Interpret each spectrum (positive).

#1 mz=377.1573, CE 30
216.0883 [100] = C10H10N5O+
345.1309 [35] = C15H17N6O4+
377.1570 [60] = precursor
Annotation?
[M+H]+ of C16H20N6O5; best candidate, uncertain: COC(=O)NC(CCc1c(C)nc2n(C)c3nc[nH]c3c(=O)n12)C(=O)OC. A better scan would help confirm this. Confidence 0.69. Eluted at 1.4 min.
Possible structures for C16H20N6O5 [M+H]+ (probability): 0.69 COC(=O)NC(CCc1c(C)nc2n(C)c3nc[nH]c3c(=O)n12)C(=O)OC; 0.31 not listed

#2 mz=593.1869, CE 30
119.0491 [5] = C8H7O+
127.0391 [5] = C6H7O3+
147.0441 [6] = C9H7O2+
175.0393 [30] = C10H7O3+
207.0655 [100] = C11H11O4+
208.0692 [4]
214.1146 [3]
225.0762 [2]
What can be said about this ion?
Tentatively Disinapoyl Hexoside, COc1cc(C=CC(=O)OC2OC(CO)C(O)C(O)C2OC(=O)C=Cc2cc(OC)c(O)c(OC)c2)cc(OC)c1O or a related isomer (C28H32O14, [M+H]+). Class: Cinnamic acids and derivatives. Confidence 0.54. Eluted at 1.4 min.
Possible structures for C28H32O14 [M+H]+ (probability): 0.54 Disinapoyl Hexoside, COc1cc(C=CC(=O)OC2OC(CO)C(O)C(O)C2OC(=O)C=Cc2cc(OC)c(O)c(OC)c2)cc(OC)c1O; 0.14 COc1cc(C=CC(=O)OC2OC(CO)C(O)C(OC(=O)C=Cc3cc(OC)c(O)c(OC)c3)C2O)cc(OC)c1O; 0.05 COc1cc(C=CC(=O)OCC2OC(OC(=O)C=Cc3cc(OC)c(O)c(OC)c3)C(O)C(O)C2O)cc(OC)c1O; 0.27 not listed

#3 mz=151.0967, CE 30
89.0599 [100] = C4H9O2+ from *CCOCCO
107.0703 [3]
151.0977 [3] = precursor
Identity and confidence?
Likely Triethylene glycol, OCCOCCOCCO (C6H14O4, [M+H]+). Class: Organooxygen compounds. Confidence 0.73. Eluted at 1.5 min.
Possible structures for C6H14O4 [M+H]+ (probability): 0.73 Triethylene glycol, OCCOCCOCCO; 0.27 not listed

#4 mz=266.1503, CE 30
162.0551 [2]
176.0709 [100] = C10H10NO2+
204.0660 [56]
213.2628 [10]
221.0925 [57] = C11H13N2O3+
What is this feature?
Best ion formula, uncertain: C13H20N3O3+. Confidence 0.65. Eluted at 1.5 min.

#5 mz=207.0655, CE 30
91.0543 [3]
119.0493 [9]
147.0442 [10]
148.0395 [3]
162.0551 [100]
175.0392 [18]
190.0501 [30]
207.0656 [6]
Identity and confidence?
Ion formula C11H11O4+; adduct and structure open. Possibly formed in the source. Some main peaks are unassigned, so the spectrum may be mixed. The spectrum may be mixed. Eluted at 1.5 min.

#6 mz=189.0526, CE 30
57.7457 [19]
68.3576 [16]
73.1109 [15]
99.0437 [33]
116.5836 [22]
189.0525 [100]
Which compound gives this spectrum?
Ion formula C6H14KO4+; adduct and structure open. This ion alone may not settle the call. Eluted at 1.5 min.

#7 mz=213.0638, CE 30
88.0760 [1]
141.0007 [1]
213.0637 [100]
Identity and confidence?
Ion formula C10H10N2NaO2+; adduct and structure open. This ion alone may not settle the call. Eluted at 1.5 min.

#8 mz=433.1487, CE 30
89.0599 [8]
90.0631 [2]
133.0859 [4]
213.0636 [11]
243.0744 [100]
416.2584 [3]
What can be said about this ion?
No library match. Tentative formulas, best first: C16H26N4O8P+, score 0.29. Fragments with one fitting formula: 89.0599 C4H9O2+. Eluted at 1.5 min.

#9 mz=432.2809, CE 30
87.0443 [4]
89.0598 [100] = C4H9O2+ from *CCOCCO
119.0858 [5] = C9H11+
133.0861 [73] = C6H13O3+ from *CCOCCOCCO
177.1124 [25] = C8H17O4+ from *CCOCCOCCOCCO
221.1387 [4] = C10H21O5+ from *CCOCCOCCOCCOCCO
327.2014 [5] = C14H31O8+ from *OCCOCCOCCOCCOCCOCCOCCO
415.2543 [37] = C18H39O10+
Best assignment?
Likely Nonaethylene glycol, OCCOCCOCCOCCOCCOCCOCCOCCOCCO (C18H38O10, [M+NH4]+). Class: Organooxygen compounds. Confidence 0.88. Eluted at 1.5 min.
Possible structures for C18H38O10 [M+NH4]+ (probability): 0.88 Nonaethylene glycol, OCCOCCOCCOCCOCCOCCOCCOCCOCCO; 0.12 not listed

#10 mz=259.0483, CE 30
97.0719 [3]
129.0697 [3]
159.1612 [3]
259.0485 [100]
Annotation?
Ion formula C11H12KN2O3+; adduct and structure open. This ion alone may not settle the call. Eluted at 1.5 min.

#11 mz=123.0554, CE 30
80.0496 [12] = C5H6N+
96.0446 [4] = C5H6NO+
106.0287 [1] = C6H4NO+
123.0554 [100] = precursor
Which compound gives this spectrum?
[M+H]+ of C6H6N2O; probably Nicotinamide, NC(=O)c1cccnc1 or a near isomer. Class: Pyridines and derivatives. Confidence 0.71. Eluted at 1.5 min.
Possible structures for C6H6N2O [M+H]+ (probability): 0.44 Nicotinamide, NC(=O)c1cccnc1; 0.56 not listed

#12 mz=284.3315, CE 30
60.0811 [3] = C3H10N+
71.0796 [1]
71.0841 [1]
284.3311 [100] = precursor
What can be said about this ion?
[M]+ of C19H42N; probably cetrimonium, CCCCCCCCCCCCCCCC[N+](C)(C)C or a near isomer. Class: Organonitrogen compounds. Confidence 0.80. Eluted at 1.6 min.
Possible structures for C19H42N [M]+ (probability): 0.80 cetrimonium, CCCCCCCCCCCCCCCC[N+](C)(C)C; 0.05 trimethyl(4,8,12-trimethyltridecyl)azanium, CC(C)CCCC(C)CCCC(C)CCC[N+](C)(C)C; 0.15 not listed

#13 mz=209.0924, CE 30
150.0551 [100] = C8H8NO2+
209.0929 [8] = precursor
What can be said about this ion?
Best ion formula, uncertain: C10H13N2O3+. Confidence 0.68. Eluted at 1.6 min.

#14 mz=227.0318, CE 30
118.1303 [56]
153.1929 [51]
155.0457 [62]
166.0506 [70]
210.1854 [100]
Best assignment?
Ion formula C8H12KO5+; adduct and structure open. This ion alone may not settle the call. Eluted at 1.6 min.

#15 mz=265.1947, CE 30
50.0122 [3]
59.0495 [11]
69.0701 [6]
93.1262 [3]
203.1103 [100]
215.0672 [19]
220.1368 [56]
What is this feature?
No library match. Tentative formulas, best first: C12H29N2O2S+, score 0.27. Losses from the precursor: C2H7N to 220.1368. Fragments with one fitting formula: 69.0701 C5H9+, 59.0495 C3H7O+. Eluted at 1.6 min.

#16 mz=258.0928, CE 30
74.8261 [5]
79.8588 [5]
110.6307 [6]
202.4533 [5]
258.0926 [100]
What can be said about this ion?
Ion formula C10H21KNO2S+; adduct and structure open. This ion alone may not settle the call. Eluted at 1.6 min.

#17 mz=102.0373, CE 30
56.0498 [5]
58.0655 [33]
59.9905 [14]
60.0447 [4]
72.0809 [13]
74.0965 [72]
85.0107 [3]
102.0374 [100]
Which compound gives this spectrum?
Likely formula C4H7NS ([M+H]+, ion C4H8NS+). The spectrum may be mixed. Eluted at 1.6 min.

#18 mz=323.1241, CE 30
130.0653 [100] = C9H8N+
306.0975 [7] = C15H16NO6+
Which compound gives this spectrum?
Ion formula C15H19N2O6+; adduct and structure open. Confidence 0.99. Eluted at 1.6 min.
Possible structures for C15H15NO6 [M+NH4]+ (probability): 0.18 O=C1OC2C(O)COC2(O)C1(O)Cc1c[nH]c2ccccc12; 0.06 O=C1OC2C(O)COC2(OCc2c[nH]c3ccccc23)C1O; 0.76 not listed

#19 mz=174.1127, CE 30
58.0655 [19] = C3H8N+
70.0653 [22] = C4H8N+
71.0494 [2]
86.0600 [12] = C4H8NO+
99.0441 [29] = C5H7O2+
110.0962 [5] = C7H12N+
128.1071 [27] = C7H14NO+
132.0649 [9] = C5H10NO3+
146.0602 [100]
156.1021 [3]
174.1124 [77] = precursor
Identity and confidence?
Likely formula C8H15NO3 ([M+H]+, ion C8H16NO3+). Class: Carboxylic acids and derivatives. Confidence 0.88. Eluted at 1.6 min.

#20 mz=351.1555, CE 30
71.8801 [16]
130.0651 [100] = C9H8N+
146.0610 [24] = C9H8NO+
171.1626 [17]
174.0544 [30] = C10H8NO2+
178.8644 [17]
207.0663 [24] = C11H11O4+
306.0987 [21]
What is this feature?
Best ion formula, uncertain: C17H23N2O6+. Confidence 0.80. Eluted at 1.7 min.

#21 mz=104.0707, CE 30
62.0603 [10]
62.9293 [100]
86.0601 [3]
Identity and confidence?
Best ion formula, uncertain: C4H10NO2+. This ion alone may not settle the call. Some main peaks are unassigned, so the spectrum may be mixed. The spectrum may be mixed. Eluted at 1.7 min.

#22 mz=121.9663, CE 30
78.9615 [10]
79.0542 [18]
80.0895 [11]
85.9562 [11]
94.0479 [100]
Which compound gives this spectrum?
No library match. No formula scored well. Losses from the precursor: HNCO to 78.9615. Eluted at 1.7 min.

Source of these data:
Sample origin: Arabidopsis thaliana
Mass spectrometer: Thermo Q Exactive HF hybrid Orbitrap
Material: plant tissue
Method: HILIC amide, positive mode
Study: Arabidopsis Nit1 knockout metabolomics
